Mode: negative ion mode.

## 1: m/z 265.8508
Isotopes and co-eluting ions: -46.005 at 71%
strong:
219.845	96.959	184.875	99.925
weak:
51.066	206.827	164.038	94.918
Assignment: Reads as inorganic or metal-containing ion. (p = 0.80). Elutes at 0.7 min. CE 40.

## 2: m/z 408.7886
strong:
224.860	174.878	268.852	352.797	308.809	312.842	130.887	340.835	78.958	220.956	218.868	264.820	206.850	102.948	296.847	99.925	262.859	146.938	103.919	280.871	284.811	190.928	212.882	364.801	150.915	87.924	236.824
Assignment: Reads as inorganic or metal-containing ion. (p = 0.80) The spectrum may be mixed. Elutes at 0.8 min. CE 40.

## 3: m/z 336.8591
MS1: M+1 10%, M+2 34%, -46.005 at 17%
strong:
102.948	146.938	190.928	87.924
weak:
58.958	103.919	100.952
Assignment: Reads as inorganic or metal-containing ion. (p = 0.80). Elutes at 0.8 min. CE 40.

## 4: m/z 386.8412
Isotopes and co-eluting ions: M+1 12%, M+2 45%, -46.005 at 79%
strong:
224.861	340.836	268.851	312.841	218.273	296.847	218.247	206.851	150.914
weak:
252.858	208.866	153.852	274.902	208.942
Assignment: Reads as inorganic or metal-containing ion. (p = 0.80). Elutes at 0.8 min. CE 40.

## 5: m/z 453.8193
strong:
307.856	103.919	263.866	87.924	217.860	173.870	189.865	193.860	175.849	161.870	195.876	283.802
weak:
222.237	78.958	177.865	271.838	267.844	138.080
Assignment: Reads as inorganic or metal-containing ion. (p = 0.80) The spectrum may be mixed. Elutes at 0.8 min. CE 40.

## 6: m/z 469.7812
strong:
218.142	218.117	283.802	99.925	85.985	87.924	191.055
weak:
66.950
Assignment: Reads as inorganic or metal-containing ion. This scan alone may not settle the call. (p = 0.78). Elutes at 0.7 min. CE 40.

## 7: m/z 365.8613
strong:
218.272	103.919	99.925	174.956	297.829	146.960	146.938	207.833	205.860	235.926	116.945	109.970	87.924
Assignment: Reads as inorganic or metal-containing ion. (p = 0.65) The spectrum may be mixed. Elutes at 0.8 min. CE 40.

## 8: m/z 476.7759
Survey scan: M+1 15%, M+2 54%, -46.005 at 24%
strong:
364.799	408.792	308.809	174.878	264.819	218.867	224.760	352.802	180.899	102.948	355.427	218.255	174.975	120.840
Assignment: Reads as inorganic or metal-containing ion. (p = 0.80). Elutes at 0.8 min. CE 40.

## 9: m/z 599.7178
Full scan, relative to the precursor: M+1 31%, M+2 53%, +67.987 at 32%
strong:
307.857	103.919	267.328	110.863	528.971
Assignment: Reads as inorganic or metal-containing ion. (p = 0.65). Elutes at 0.8 min. CE 40.

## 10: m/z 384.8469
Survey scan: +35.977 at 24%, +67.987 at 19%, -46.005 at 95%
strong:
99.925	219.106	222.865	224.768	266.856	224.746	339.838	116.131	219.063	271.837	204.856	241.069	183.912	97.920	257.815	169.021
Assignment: Reads as inorganic or metal-containing ion. (p = 0.65). Elutes at 0.8 min. CE 40.

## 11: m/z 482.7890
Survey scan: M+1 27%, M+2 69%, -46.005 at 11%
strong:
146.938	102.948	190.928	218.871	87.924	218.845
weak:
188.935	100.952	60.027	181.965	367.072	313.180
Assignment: Reads as inorganic or metal-containing ion. (p = 0.80). Elutes at 0.8 min. CE 40.

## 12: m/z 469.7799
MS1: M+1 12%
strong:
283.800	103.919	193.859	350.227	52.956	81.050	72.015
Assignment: Reads as inorganic or metal-containing ion. (p = 0.65). Elutes at 0.8 min. CE 40.

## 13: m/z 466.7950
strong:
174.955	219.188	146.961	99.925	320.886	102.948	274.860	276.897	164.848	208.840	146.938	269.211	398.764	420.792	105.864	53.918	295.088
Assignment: Reads as inorganic or metal-containing ion. (p = 0.80) The spectrum may be mixed. Elutes at 0.8 min. CE 40.

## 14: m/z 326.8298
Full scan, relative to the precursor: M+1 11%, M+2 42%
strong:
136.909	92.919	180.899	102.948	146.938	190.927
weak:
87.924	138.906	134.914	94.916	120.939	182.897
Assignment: Reads as inorganic or metal-containing ion. (p = 0.80). Elutes at 0.8 min. CE 40.

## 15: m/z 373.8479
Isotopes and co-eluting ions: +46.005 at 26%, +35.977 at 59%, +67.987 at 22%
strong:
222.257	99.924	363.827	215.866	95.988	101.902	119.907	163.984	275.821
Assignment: Reads as inorganic or metal-containing ion. (p = 0.65). Elutes at 0.8 min. CE 40.

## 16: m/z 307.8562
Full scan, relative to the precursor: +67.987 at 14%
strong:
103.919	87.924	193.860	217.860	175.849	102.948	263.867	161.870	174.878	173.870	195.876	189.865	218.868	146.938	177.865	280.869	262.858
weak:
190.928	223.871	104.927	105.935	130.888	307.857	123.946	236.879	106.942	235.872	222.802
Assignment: Reads as inorganic or metal-containing ion. (p = 0.80). Elutes at 0.8 min. CE 40.

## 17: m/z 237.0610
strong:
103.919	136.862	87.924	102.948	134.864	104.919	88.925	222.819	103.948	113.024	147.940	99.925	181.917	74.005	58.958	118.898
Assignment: Reads as inorganic or metal-containing ion. (p = 0.80) The spectrum may be mixed. Elutes at 0.8 min. CE 40.

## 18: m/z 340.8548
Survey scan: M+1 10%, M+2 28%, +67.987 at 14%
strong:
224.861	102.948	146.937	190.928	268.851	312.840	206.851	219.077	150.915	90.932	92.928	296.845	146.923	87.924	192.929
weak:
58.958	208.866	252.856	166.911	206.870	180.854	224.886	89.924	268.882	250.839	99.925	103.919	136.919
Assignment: Reads as inorganic or metal-containing ion. (p = 0.80). Elutes at 0.8 min. CE 40.

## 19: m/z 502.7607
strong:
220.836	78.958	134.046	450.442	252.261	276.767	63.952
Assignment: Reads as inorganic or metal-containing ion. (p = 0.65) The spectrum may be mixed. Elutes at 0.7 min. CE 40.

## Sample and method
Organism or sample type: Edwardsiella tarda
MS platform: Agilent 6470A
Preparation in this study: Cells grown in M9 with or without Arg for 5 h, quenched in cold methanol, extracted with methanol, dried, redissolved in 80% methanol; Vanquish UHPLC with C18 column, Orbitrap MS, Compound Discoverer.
Material: Bacterial cells
Medium: M9 minimal medium
Strain: ATCC 15947
Treatment: exogenous L-arginine
Time: 5 h
Title: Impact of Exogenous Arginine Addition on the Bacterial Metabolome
